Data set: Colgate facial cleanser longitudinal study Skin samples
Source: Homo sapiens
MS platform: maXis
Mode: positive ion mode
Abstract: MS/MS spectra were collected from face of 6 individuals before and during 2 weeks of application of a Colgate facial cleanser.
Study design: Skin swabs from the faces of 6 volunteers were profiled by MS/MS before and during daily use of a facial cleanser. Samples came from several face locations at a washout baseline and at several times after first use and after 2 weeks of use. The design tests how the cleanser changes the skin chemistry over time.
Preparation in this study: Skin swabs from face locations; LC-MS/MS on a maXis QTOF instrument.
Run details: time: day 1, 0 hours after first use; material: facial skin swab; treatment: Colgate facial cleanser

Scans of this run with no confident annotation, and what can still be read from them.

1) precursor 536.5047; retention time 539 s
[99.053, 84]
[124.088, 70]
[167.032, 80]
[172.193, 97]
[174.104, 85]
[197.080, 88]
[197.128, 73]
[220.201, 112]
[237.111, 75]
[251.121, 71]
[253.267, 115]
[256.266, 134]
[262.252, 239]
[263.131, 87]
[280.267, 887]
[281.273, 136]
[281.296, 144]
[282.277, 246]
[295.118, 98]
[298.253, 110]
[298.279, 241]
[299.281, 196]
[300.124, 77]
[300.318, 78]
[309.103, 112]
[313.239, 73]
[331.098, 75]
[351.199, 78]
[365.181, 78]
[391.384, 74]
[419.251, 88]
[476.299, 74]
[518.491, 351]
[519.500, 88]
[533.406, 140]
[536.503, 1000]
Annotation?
Ion formula probably C34H66NO3+.

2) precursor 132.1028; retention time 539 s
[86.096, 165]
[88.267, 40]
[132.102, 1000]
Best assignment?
Ion formula probably C6H14NO2+. This scan alone may not settle the call.
Ranked candidates for C6H13NO2 [M+H]+: Leucine, CC(C)CC(N)C(=O)O, p=45% | Isoleucine, CCC(C)C(N)C(=O)O, p=3% | other, p=52%
Peak assignments: 86.096: C5H12N+ (CH2O2 lost) | 132.102: C6H14NO2+ (precursor)

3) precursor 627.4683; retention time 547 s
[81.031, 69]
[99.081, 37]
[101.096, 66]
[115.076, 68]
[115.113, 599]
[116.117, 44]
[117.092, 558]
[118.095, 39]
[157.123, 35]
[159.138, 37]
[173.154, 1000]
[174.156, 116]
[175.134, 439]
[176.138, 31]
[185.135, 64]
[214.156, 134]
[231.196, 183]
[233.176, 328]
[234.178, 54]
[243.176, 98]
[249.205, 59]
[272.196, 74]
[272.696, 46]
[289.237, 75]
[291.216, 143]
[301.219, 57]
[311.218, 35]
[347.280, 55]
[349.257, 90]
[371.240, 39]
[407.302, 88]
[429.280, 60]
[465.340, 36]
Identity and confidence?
Ion formula probably C32H67O11+.
Peak assignments: 101.096: C6H13O+ | 115.076: C6H11O2+ | 117.092: C6H13O2+ | 173.154: C10H21O2+ | 175.134: C9H19O3+ | 231.196: C13H27O3+ | 233.176: C12H25O4+ | 243.176: C17H23O+ | 249.205: C13H29O4+ | 289.237: C16H33O4+ | 291.216: C15H31O5+ | 347.280: C19H39O5+ | 349.257: C18H37O6+ | 407.302: C21H43O7+

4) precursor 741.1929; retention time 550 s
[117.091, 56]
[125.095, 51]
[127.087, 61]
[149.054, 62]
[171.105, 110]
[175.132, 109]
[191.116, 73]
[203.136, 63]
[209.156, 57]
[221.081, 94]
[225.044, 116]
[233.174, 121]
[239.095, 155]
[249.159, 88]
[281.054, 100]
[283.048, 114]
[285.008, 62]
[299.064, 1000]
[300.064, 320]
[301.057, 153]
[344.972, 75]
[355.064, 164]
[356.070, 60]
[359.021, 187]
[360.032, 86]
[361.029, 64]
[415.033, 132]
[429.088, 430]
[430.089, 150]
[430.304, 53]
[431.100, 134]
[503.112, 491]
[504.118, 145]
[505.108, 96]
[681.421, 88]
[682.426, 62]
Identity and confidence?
Reads as siloxane background ion. This scan alone may not settle the call.

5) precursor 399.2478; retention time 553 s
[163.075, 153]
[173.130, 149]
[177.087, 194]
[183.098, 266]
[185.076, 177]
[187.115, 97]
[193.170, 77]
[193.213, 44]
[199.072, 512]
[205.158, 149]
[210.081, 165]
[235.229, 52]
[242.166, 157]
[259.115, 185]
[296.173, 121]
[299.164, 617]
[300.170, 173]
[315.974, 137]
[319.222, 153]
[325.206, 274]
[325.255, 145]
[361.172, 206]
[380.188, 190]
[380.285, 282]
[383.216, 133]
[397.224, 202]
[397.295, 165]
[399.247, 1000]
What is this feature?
Ion formula probably C18H40O7P+. This scan alone may not settle the call.

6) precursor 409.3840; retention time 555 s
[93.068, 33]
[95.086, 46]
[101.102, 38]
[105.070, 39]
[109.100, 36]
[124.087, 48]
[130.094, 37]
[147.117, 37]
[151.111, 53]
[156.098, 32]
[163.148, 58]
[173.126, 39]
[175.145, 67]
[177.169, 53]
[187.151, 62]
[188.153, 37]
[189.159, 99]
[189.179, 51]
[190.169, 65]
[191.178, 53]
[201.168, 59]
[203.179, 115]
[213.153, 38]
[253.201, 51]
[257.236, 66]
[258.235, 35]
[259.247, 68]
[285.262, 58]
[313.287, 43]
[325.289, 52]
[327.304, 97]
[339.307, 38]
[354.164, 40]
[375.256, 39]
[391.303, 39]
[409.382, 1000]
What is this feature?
Ion formula probably C30H49+. This scan alone may not settle the call.

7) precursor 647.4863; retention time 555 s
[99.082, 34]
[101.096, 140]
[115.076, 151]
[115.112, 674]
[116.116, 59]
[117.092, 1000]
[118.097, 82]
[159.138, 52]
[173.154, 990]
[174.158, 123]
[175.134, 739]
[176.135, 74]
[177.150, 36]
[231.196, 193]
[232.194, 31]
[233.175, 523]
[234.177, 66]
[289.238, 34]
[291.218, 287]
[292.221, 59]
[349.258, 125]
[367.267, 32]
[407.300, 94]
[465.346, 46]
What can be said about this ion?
By mass alone: 117.092 C6H13O2+, 115.112 C7H15O+, 115.076 C6H11O2+. Formula: undetermined. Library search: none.

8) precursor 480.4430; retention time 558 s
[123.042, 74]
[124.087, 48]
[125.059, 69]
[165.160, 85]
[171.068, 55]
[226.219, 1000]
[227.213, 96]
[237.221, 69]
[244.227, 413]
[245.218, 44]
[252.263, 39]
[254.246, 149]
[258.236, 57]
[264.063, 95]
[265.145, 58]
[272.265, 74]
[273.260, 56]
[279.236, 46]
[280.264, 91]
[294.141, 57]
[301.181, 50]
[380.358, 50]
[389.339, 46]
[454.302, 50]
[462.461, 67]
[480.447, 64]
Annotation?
Ion formula probably C30H58NO3+. This scan alone may not settle the call.

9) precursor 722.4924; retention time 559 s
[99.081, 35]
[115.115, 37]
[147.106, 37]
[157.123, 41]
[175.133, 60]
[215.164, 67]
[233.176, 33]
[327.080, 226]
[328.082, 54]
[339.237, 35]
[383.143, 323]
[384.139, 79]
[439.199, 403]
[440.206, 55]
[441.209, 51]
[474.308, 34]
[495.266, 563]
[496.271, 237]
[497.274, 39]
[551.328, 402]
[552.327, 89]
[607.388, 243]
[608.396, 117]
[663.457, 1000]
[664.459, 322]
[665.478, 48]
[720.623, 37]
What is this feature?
Ion formula probably C44H69NO5P+.
Peak assignments: 157.123: C9H17O2+ | 439.199: C26H32O4P+ | 495.266: C30H40O4P+ | 551.328: C34H48O4P+ | 552.327: C33H47NO4P+ | 607.388: C38H56O4P+ | 663.457: C42H64O4P+ (C2H5NO lost)

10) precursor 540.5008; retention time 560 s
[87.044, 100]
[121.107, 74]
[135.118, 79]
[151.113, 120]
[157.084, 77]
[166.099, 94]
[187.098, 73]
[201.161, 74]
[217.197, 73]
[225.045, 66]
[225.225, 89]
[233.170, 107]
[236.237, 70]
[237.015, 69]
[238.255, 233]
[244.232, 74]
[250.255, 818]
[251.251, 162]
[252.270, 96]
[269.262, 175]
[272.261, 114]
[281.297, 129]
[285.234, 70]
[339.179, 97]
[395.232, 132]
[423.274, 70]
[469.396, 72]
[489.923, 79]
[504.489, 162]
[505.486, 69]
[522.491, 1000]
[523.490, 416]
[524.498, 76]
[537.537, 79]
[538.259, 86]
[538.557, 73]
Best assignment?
Ion formula C33H66NO4+; adduct and structure open. This scan alone may not settle the call.

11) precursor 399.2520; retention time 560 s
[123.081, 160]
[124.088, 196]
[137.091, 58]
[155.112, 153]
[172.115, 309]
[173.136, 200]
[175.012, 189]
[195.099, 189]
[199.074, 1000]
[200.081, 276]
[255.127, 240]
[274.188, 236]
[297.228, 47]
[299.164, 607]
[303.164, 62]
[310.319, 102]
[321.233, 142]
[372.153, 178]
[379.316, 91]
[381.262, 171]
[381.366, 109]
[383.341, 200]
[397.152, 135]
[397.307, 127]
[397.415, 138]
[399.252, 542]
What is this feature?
Ion formula probably C25H35O4+.

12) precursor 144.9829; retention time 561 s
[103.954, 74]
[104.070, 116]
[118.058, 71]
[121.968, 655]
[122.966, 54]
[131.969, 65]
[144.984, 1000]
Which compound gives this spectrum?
Likely chromium adduct ion: CrC2H7NO3+.

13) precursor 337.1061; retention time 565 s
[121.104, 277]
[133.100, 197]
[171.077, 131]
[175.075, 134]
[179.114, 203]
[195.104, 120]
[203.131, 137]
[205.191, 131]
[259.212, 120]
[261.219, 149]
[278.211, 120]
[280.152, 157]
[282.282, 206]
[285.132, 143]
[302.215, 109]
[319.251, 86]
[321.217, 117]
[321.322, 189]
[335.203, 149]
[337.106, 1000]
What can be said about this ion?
Ion formula probably C18H18NaO5+. This scan alone may not settle the call. Some main peaks are unassigned, so the spectrum may be mixed.

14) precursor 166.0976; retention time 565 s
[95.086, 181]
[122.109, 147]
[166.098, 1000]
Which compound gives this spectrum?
Ion formula probably C8H12N3O+. This scan alone may not settle the call.
Peak assignments: 95.086: C7H11+ (CHN3O lost) | 166.098: C8H12N3O+ (precursor)

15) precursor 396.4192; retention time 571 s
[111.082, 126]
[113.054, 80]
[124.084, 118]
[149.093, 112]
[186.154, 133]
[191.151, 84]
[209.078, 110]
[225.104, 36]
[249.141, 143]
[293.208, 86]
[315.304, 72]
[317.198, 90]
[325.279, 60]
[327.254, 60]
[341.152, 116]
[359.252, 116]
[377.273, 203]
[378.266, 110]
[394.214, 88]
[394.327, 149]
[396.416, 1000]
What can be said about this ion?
Ion formula probably C26H54NO+. This scan alone may not settle the call. Some main peaks are unassigned, so the spectrum may be mixed.
